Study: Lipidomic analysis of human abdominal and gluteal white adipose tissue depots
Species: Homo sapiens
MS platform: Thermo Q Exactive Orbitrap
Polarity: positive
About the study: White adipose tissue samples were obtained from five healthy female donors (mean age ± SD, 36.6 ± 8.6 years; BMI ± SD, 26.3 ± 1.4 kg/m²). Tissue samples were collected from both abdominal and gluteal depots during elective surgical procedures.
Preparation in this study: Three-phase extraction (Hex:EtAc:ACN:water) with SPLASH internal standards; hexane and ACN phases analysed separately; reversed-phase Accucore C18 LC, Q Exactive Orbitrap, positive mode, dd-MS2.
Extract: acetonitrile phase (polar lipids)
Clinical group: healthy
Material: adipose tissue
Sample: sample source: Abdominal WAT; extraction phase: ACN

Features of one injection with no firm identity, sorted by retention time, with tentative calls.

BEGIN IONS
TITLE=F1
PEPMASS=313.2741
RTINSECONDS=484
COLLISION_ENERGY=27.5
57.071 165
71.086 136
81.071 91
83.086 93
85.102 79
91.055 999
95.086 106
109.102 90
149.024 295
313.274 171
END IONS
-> A weak lead: MG 16:0, C19H38O4, [M+H-H2O]+. Confidence 0.55. The spectrum may be mixed.
Peak formulas, by exact mass: 313.274 = C19H37O3+ precursor; 109.102 = C8H13+; 95.086 = C7H11+; 91.055 = C7H7+; 85.102 = C6H13+; 83.086 = C6H11+; 81.071 = C6H9+; 71.086 = C5H11+; 57.071 = C4H9+

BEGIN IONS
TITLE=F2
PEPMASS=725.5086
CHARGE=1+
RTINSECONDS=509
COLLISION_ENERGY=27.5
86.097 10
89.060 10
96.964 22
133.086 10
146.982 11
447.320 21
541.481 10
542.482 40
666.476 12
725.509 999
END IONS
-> Small ions: 133.086 C6H13O3+, 89.060 C4H9O2+, 86.097 C5H12N+.

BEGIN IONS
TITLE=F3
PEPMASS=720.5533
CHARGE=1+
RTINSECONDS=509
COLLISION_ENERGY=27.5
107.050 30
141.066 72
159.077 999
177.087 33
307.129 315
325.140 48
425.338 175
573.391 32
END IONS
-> Small ions: 159.077 C6H11N2O3+, 141.066 C6H9N2O2+. Candidate ion formulas, none certain: C41H74N3O7+ 0.24.
